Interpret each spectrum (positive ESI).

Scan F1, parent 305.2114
[81.070|15 [C6H9+] 83.086|9 [C6H11+] 93.070|11 [C7H9+] 95.086|19 [C7H11+] 97.101|14 [C7H13+] 105.070|9 [C8H9+] 107.086|14 [C8H11+] 109.101|14 [C8H13+] 117.055|13 [C5H9O3+] 119.086|10 [C9H11+] 121.101|13 [C9H13+] 123.117|9 [C9H15+] 131.086|7 [C10H11+] 133.101|11 135.081|6 [C9H11O+] 135.117|9 [C10H15+] 145.101|9 [C11H13+] 147.117|10 [C11H15+] 149.133|7 [C11H17+] 157.101|9 [C12H13+] 159.117|9 [C12H15+] 161.133|7 [C12H17+] 171.117|8 [C13H15+] 185.133|8 [C14H17+] 193.050|100 199.149|7 [C15H19+] 227.144|9 [C16H19O+] 227.179|6 [C17H23+] 245.156|17 259.170|12 [C17H23O2+] 259.206|8 [C18H27O+] 273.150|6 273.185|9 [C18H25O2+] 287.165|22 287.201|20 [C19H27O2+] 305.211|24 [precursor]]
ID: The ion is C19H29O3+. Observed at 9.8 min.

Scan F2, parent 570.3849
[97.065|10 [C6H9O+] 115.076|100 [C6H11O2+] 117.091|7 [C6H13O2+] 131.070|32 [C6H11O3+] 155.107|7 [C9H15O2+] 173.118|11 [C9H17O3+] 231.159|5 [C12H23O4+]]
ID: Ion C27H56NO11+, likely [M+NH4]+ of C27H52O11; structure open. Observed at 9.7 min.

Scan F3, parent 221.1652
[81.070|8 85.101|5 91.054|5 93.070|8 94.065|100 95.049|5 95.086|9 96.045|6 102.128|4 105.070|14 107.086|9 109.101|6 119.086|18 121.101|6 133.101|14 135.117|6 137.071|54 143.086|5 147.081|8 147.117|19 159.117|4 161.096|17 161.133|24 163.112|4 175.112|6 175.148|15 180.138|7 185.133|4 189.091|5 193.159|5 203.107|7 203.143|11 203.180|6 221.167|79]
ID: Tentative formulas, best first: C13H21N2O+ (89% of fragment height). If right, neutral C13H20N2O, [M+H]+. Under C13H21N2O+: assigned ions: 180.138 C11H18NO+, 175.112 C12H15O+, 163.112 C11H15O+, 161.133 C12H17+, 161.096 C11H13O+, 159.117 C12H15+, 147.117 C11H15+, 147.081 C10H11O+, 143.086 C11H11+, 137.071 C7H9N2O+, 135.117 C10H15+, 121.101 C9H13+, 119.086 C9H11+, 109.101 C8H13+, 107.086 C8H11+, 105.070 C8H9+, 102.128 C6H16N+, 96.045 C5H6NO+, 95.086 C7H11+, 95.049 C6H7O+, 94.065 C6H8N+, 93.070 C7H9+, 91.054 C7H7+, 85.101 C6H13+, 81.070 C6H9+. Observed at 9.1 min.

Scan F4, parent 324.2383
[81.070|11 [C6H9+] 83.086|4 [C6H11+] 85.101|17 [C6H13+] 86.097|9 87.044|5 [C4H7O2+] 89.060|20 [C4H9O2+] 93.070|7 [C7H9+] 95.086|8 [C7H11+] 105.070|5 [C8H9+] 107.086|6 [C8H11+] 109.102|7 [C8H13+] 117.055|100 [C5H9O3+] 119.086|6 [C9H11+] 121.101|5 [C9H13+] 133.101|5 145.101|4 [C11H13+] 147.117|4 [C11H15+] 163.097|4 [C7H15O4+] 173.154|8 [C10H21O2+] 223.118|12 [C9H19O6+] 236.129|5 261.186|7 271.170|4 274.188|4 283.133|4 289.181|7 306.151|4 306.213|6 307.185|4]
ID: Ion C15H34NO6+, likely [M+NH4]+ of C15H30O6; structure open. This scan alone may not settle the call. Observed at 9.4 min.
Ranked candidates for C15H30O6 [M+NH4]+: methyl 2-[2-[2-(2-hexoxyethoxy)ethoxy]ethoxy]acetate, CCCCCCOCCOCCOCCOCC(=O)OC (in silico) (17%); other (83%)

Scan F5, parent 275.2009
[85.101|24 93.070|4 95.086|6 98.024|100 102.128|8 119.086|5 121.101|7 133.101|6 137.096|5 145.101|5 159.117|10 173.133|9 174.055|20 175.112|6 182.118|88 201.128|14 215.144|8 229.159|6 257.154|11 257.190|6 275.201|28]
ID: The ion is C18H27O2+. Much of the strong signal is not assigned to this ion. Observed at 9.7 min.

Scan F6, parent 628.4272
[103.076|15 [C5H11O2+] 115.076|11 [C6H11O2+] 117.091|6 [C6H13O2+] 131.071|100 [C6H11O3+] 189.112|5 [C9H17O4+]]
ID: Ion C30H62NO12+, likely [M+NH4]+ of C30H58O12; structure open. Observed at 9.4 min.

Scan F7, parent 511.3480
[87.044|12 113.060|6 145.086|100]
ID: Tentative formulas, best first: C25H51O10+ (93% of fragment height). If right, neutral C25H50O10, [M+H]+. Under C25H51O10+: fragment formulas: 145.086 C7H13O3+, 113.060 C6H9O2+, 87.044 C4H7O2+. Observed at 9.2 min.

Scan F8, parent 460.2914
[87.044|11 [C4H7O2+] 89.060|7 [C4H9O2+] 91.054|55 [C7H7+] 101.060|100 [C5H9O2+] 131.086|5 [C10H11+] 391.147|9]
ID: Ion formula probably C23H42NO8+. This ion alone may not settle the call. Observed at 9.3 min.

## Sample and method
Source given for the study: environmental samples
Instrument: Q Exactive
Sample: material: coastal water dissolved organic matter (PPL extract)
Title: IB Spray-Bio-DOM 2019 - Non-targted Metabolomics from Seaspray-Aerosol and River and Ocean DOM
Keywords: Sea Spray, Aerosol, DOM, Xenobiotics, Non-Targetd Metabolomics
